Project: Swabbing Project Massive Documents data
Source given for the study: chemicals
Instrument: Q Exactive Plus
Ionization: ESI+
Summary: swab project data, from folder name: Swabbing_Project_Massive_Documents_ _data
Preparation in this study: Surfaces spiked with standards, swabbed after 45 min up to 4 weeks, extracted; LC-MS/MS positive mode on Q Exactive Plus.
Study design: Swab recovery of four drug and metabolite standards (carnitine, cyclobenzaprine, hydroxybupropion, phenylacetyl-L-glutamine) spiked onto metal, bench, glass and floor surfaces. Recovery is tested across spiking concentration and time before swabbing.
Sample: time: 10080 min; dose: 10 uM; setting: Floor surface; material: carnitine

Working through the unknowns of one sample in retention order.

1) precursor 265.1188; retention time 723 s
STRONG (25-100%): 59.061 [C2H7N2+], 78.104, 81.071 [C6H9+], 85.077 [C4H9N2+], 85.882, 94.066 [C6H8N+], 95.061 [C5H7N2+], 97.077 [C5H9N2+], 110.072, 112.087, 128.954, 178.159. WEAK (0-25%): 95.050 [C6H7O+].
Annotation: Tentative composition C13H17N2O4+. A better scan would help confirm this. Estimated probability 0.85.

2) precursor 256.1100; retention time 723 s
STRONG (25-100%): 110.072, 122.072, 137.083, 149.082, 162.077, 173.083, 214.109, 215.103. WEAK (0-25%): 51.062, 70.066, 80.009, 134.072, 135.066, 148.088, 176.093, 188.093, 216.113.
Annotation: Likely magnesium adduct ion: MgC18H16+. Estimated probability 0.51.

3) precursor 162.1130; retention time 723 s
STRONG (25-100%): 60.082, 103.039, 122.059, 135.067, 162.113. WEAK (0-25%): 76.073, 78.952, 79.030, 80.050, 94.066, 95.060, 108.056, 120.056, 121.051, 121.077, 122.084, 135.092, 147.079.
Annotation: Tentative composition C7H16NO3+.

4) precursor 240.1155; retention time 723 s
STRONG (25-100%): 55.055 [C4H7+], 57.071 [C4H9+], 60.045 [C2H6NO+], 69.071 [C5H9+], 83.086 [C6H11+], 97.102 [C7H13+], 111.118 [C8H15+], 198.222. WEAK (0-25%): 50.925, 58.066 [C3H8N+], 71.086 [C5H11+], 72.081 [C4H10N+], 85.102 [C6H13+], 86.097 [C5H12N+], 94.066 [C6H8N+], 100.112 [C6H14N+], 110.072, 119.061 [C6H12Cl+], 122.098, 125.133 [C9H17+].
Annotation: C13H19ClNO+; most likely C13H18ClNO as [M+H]+. No structure assigned. A better scan would help confirm this. Estimated probability 0.72.

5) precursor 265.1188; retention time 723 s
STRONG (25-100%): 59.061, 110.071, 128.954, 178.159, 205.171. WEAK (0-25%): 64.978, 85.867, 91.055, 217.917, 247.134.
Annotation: Ion formula C13H17N2O4+; adduct and structure open. A better scan would help confirm this.

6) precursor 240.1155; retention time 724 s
STRONG (25-100%): 55.055 [C4H7+], 60.045 [C2H6NO+], 69.071 [C5H9+], 83.086 [C6H11+], 97.102 [C7H13+], 111.117 [C8H15+], 198.222. WEAK (0-25%): 57.071 [C4H9+], 58.066 [C3H8N+], 71.086 [C5H11+], 72.081 [C4H10N+], 81.071 [C6H9+], 85.102 [C6H13+], 86.097 [C5H12N+], 100.113 [C6H14N+], 107.086 [C8H11+], 119.061, 125.132 [C9H17+], 147.092, 181.195, 225.127.
Annotation: C13H19ClNO+; most likely C13H18ClNO as [M+H]+. No structure assigned. A better scan would help confirm this. Estimated probability 0.72.

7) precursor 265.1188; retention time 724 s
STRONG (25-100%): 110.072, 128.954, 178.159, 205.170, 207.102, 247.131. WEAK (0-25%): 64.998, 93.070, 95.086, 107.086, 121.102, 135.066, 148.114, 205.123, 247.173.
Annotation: Tentative composition C13H17N2O4+. A better scan would help confirm this.

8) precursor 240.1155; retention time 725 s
STRONG (25-100%): 55.055 [C4H7+], 60.045 [C2H6NO+], 69.071 [C5H9+], 83.086 [C6H11+], 97.102 [C7H13+], 111.117 [C8H15+], 198.222. WEAK (0-25%): 57.071 [C4H9+], 58.066 [C3H8N+], 71.086 [C5H11+], 72.082 [C4H10N+], 81.070 [C6H9+], 85.102 [C6H13+], 86.097 [C5H12N+], 91.055 [C7H7+], 94.065 [C6H8N+], 95.086 [C7H11+], 97.065 [C6H9O+], 100.112 [C6H14N+], 114.128 [C7H16N+], 119.061, 125.133 [C9H17+], 128.143, 140.046, 147.091, 181.196, 199.099.
Annotation: C13H19ClNO+; most likely C13H18ClNO as [M+H]+. No structure assigned. A better scan would help confirm this. Estimated probability 0.72.

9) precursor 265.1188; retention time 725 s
STRONG (25-100%): 55.055 [C4H7+], 59.061 [C2H7N2+], 67.055 [C5H7+], 71.050 [C4H7O+], 79.055 [C6H7+], 81.070 [C6H9+], 85.065 [C5H9O+], 91.055 [C7H7+], 93.070 [C7H9+], 95.086 [C7H11+], 97.065 [C6H9O+], 99.045 [C5H7O2+], 105.071 [C8H9+], 109.065 [C7H9O+], 117.070 [C9H9+], 119.086 [C9H11+], 121.101, 123.081 [C8H11O+], 128.954, 133.100 [C10H13+], 135.081 [C9H11O+], 145.065 [C10H9O+], 147.080 [C10H11O+], 178.159, 189.091 [C12H13O2+ (CH4N2O2 lost)], 205.122, 205.170, 247.133.
Annotation: Tentative composition C13H17N2O4+. A better scan would help confirm this. Estimated probability 0.85.

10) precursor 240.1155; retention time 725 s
STRONG (25-100%): 55.055 [C4H7+], 57.071 [C4H9+], 60.045 [C2H6NO+], 69.071 [C5H9+], 83.086 [C6H11+], 97.102 [C7H13+], 198.222. WEAK (0-25%): 58.066 [C3H8N+], 59.050 [C3H7O+], 67.055, 71.086 [C5H11+], 72.081 [C4H10N+], 85.102 [C6H13+], 86.097 [C5H12N+], 94.065 [C6H8N+], 95.049 [C6H7O+], 100.113 [C6H14N+], 105.034 [C7H5O+], 106.037, 111.117 [C8H15+], 114.128 [C7H16N+], 119.060, 125.133 [C9H17+], 140.046, 147.092, 163.148 [C12H19+ (CClNO lost)], 181.196, 193.154.
Annotation: C13H19ClNO+; most likely C13H18ClNO as [M+H]+. No structure assigned. A better scan would help confirm this. Estimated probability 0.73.

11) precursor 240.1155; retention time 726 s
STRONG (25-100%): 55.055 [C4H7+], 60.045 [C2H6NO+], 69.071 [C5H9+], 83.086 [C6H11+], 97.102 [C7H13+], 111.117 [C8H15+], 198.222. WEAK (0-25%): 53.039, 57.071 [C4H9+], 58.066 [C3H8N+], 67.055, 71.086 [C5H11+], 72.081 [C4H10N+], 81.070, 85.102 [C6H13+], 85.880, 86.097 [C5H12N+], 94.065, 95.086 [C7H11+], 100.112 [C6H14N+], 105.034 [C7H5O+], 110.068, 119.061, 125.133 [C9H17+], 128.143, 142.159, 164.079, 181.195.
Annotation: C13H19ClNO+; most likely C13H18ClNO as [M+H]+. No structure assigned. A better scan would help confirm this. Estimated probability 0.73.

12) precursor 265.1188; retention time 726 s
STRONG (25-100%): 59.061 [C2H7N2+], 67.055 [C5H7+], 69.034 [C4H5O+], 69.071 [C5H9+], 79.055 [C6H7+], 81.071 [C6H9+], 85.065 [C5H9O+], 91.055 [C7H7+], 93.071 [C7H9+], 95.050 [C6H7O+], 95.086 [C7H11+], 99.045 [C5H7O2+], 105.070 [C8H9+], 107.086 [C8H11+], 109.065 [C7H9O+], 117.070 [C9H9+], 119.086 [C9H11+], 121.066 [C8H9O+], 123.044 [C7H7O2+], 131.086 [C10H11+], 135.081 [C9H11O+], 149.096 [C10H13O+], 159.117 [C12H15+], 161.096 [C11H13O+], 187.112, 205.086 [C12H13O3+ (CH4N2O lost)], 205.122, 247.133.
Annotation: Tentative composition C13H17N2O4+. A better scan would help confirm this. Estimated probability 0.85.

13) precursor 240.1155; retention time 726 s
STRONG (25-100%): 55.055 [C4H7+], 57.071 [C4H9+], 60.045 [C2H6NO+], 69.071 [C5H9+], 83.086 [C6H11+], 97.102 [C7H13+], 111.117 [C8H15+], 198.222. WEAK (0-25%): 58.066 [C3H8N+], 59.050, 67.055, 71.086 [C5H11+], 72.081 [C4H10N+], 80.948, 81.070 [C6H9+], 83.050, 85.102 [C6H13+], 86.097 [C5H12N+], 100.112 [C6H14N+], 105.034 [C7H5O+], 106.037, 114.128 [C7H16N+], 125.133 [C9H17+], 128.144, 140.047, 164.079, 181.195, 208.060.
Annotation: C13H19ClNO+; most likely C13H18ClNO as [M+H]+. No structure assigned. A better scan would help confirm this. Estimated probability 0.73.

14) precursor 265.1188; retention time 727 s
STRONG (25-100%): 55.019 [C3H3O+], 55.055 [C4H7+], 67.055 [C5H7+], 71.050 [C4H7O+], 79.055 [C6H7+], 81.071 [C6H9+], 83.050 [C5H7O+], 85.065 [C5H9O+], 93.070 [C7H9+], 95.050 [C6H7O+], 95.086 [C7H11+], 99.045 [C5H7O2+], 105.070 [C8H9+], 107.086 [C8H11+], 109.065 [C7H9O+], 119.086 [C9H11+], 121.065 [C8H9O+], 121.102, 123.081 [C8H11O+], 131.086 [C10H11+], 135.081 [C9H11O+], 145.102 [C11H13+], 159.117 [C12H15+], 161.096 [C11H13O+], 205.122, 207.103, 247.132, 247.169.
Annotation: Tentative composition C13H17N2O4+. A better scan would help confirm this. Estimated probability 0.85.

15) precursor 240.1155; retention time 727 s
STRONG (25-100%): 55.055 [C4H7+], 60.045 [C2H6NO+], 69.071 [C5H9+], 83.086 [C6H11+], 97.102 [C7H13+], 111.117 [C8H15+], 198.222. WEAK (0-25%): 57.071 [C4H9+], 58.066 [C3H8N+], 59.050, 71.086 [C5H11+], 72.081 [C4H10N+], 80.949, 85.102 [C6H13+], 86.097 [C5H12N+], 95.050 [C6H7O+], 100.112 [C6H14N+], 105.034 [C7H5O+], 114.091, 114.128 [C7H16N+], 125.133 [C9H17+], 128.143, 146.964, 164.079, 181.195, 204.164, 221.107, 222.119.
Annotation: C13H19ClNO+; most likely C13H18ClNO as [M+H]+. No structure assigned. A better scan would help confirm this. Estimated probability 0.73.
